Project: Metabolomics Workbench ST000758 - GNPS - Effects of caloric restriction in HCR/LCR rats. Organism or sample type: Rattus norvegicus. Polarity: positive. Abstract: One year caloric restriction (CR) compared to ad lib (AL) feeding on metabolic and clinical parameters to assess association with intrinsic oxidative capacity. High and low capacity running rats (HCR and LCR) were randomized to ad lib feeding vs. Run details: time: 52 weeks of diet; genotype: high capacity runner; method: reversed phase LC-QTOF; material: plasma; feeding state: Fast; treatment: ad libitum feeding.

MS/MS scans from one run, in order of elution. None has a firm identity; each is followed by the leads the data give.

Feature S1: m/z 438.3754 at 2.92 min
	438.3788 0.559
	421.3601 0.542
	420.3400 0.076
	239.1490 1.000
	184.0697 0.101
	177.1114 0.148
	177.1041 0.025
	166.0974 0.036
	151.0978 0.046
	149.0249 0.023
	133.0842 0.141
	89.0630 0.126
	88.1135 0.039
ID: Ion formula probably C23H52NO6+. A better scan would help confirm this.

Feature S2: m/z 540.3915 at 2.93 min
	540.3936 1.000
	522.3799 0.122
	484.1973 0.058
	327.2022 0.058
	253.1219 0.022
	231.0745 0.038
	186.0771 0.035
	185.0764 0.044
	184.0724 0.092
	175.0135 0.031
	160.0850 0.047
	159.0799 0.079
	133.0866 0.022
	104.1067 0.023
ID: Small ions: 133.0866 C6H13O3+, 104.1067 C5H14NO+. Possible markers: 133.0866 (polyethylene glycol unit), 104.1067 (choline).

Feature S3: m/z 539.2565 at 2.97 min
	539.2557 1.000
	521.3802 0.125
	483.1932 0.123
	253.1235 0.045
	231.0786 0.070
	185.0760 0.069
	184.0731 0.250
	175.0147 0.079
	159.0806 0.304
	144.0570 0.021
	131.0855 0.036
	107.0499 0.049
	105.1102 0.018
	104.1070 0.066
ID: Small ions: 131.0855 C10H11+, 107.0499 C7H7O+, 104.1070 C5H14NO+. Possible markers: 104.1070 (choline).

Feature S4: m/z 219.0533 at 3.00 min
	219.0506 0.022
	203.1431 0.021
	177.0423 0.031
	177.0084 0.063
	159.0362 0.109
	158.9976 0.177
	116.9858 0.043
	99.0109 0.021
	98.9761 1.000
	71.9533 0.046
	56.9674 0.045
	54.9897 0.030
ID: Likely metal adduct ion. Estimated probability 0.60.

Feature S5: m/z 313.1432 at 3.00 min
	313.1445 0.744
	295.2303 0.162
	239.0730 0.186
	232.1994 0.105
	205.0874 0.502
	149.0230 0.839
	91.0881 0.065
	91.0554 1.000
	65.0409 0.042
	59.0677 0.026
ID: Likely Benzyl butyl phthalate, CCCCOC(=O)c1ccccc1C(=O)OCc1ccccc1 or a close isomer (C19H20O4, [M+H]+). Estimated probability 0.80.
Structure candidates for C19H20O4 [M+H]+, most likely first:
  Benzyl butyl phthalate, CCCCOC(=O)c1ccccc1C(=O)OCc1ccccc1 0.44
  not listed 0.56
Fragment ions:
  91.0554 C7H7+
  149.0230 C8H5O3+ (C11H16O lost)
  205.0874 C12H13O3+ (C7H8O lost)
  313.1445 C19H21O4+ precursor

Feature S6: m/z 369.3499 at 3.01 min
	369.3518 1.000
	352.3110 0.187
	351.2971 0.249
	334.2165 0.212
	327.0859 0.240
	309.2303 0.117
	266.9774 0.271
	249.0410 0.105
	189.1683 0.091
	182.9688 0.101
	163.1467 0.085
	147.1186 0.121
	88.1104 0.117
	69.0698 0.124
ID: Ion formula probably C27H45+. A better scan would help confirm this.

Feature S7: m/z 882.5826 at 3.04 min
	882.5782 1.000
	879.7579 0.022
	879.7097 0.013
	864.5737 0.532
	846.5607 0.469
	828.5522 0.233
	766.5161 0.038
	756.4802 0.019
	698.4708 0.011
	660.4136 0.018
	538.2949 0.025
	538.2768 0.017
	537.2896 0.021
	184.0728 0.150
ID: Precursor loses H2O to 864.5737, 3 H2O to 828.5522.

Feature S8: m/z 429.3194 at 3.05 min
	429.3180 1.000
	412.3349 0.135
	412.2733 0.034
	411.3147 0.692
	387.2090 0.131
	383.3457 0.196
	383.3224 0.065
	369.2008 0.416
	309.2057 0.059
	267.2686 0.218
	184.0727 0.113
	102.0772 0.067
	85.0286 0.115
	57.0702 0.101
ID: Precursor loses C6H10O5 to 267.2686. Small ions: 85.0286 C4H5O2+, 57.0702 C4H9+.

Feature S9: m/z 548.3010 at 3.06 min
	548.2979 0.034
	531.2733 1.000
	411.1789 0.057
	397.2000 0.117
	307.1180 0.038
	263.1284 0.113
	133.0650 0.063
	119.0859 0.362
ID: Ion C33H42NO6+, likely [M+NH4]+ of C33H38O6; structure open. Estimated probability 0.90.
Fragment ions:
  119.0859 C9H11+
  133.0650 C9H9O+
  263.1284 C15H19O4+
  397.2000 C24H29O5+ (C9H13NO lost)
  531.2733 C33H39O6+ (NH3 lost)
  548.2979 C33H42NO6+ precursor

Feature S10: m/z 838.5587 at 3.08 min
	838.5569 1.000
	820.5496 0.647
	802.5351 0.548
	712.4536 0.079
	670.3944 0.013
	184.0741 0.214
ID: Tentatively the lipid PC 38:6;O2 (C46H80NO10P, [M+H]+). Estimated probability 0.51.
Fragment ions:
  184.0741 C5H15NO4P+
  712.4536 C38H67NO9P+ (C8H14O lost)
  820.5496 C46H79NO9P+ (H2O lost)
  838.5569 C46H81NO10P+ precursor

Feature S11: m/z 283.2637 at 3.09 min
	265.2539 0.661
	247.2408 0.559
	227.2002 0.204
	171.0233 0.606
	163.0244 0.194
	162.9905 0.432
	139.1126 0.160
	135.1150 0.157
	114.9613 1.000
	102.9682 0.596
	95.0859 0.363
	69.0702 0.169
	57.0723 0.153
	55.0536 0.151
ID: Precursor loses H2O to 265.2539. Small ions: 139.1126 C9H15O+, 95.0859 C7H11+, 69.0702 C5H9+, 55.0536 C4H7+.

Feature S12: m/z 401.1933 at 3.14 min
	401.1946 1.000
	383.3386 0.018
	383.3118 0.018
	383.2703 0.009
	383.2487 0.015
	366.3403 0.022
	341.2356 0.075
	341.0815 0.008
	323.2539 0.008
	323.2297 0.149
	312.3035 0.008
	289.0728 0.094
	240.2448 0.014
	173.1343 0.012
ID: Ion formula probably C21H30NaO6+. A better scan would help confirm this.

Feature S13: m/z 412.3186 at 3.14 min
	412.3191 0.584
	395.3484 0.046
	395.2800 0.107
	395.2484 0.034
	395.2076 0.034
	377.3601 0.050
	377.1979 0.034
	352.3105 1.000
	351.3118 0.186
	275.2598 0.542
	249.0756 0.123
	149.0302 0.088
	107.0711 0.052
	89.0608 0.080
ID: Small ions: 107.0711 C4H11O3+, 89.0608 C4H9O2+.

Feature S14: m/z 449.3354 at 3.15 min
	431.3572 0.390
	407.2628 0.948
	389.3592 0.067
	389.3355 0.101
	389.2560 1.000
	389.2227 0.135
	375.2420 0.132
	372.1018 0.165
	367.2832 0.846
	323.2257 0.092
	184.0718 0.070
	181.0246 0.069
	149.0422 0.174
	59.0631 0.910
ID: Ion formula probably C26H45N2O4+. This ion alone may not settle the call.

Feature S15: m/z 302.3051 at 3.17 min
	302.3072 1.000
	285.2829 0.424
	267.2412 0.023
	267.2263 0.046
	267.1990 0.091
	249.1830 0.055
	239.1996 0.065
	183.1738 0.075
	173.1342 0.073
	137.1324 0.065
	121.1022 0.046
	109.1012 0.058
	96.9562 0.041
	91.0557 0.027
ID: Ion formula probably C18H40NO2+.
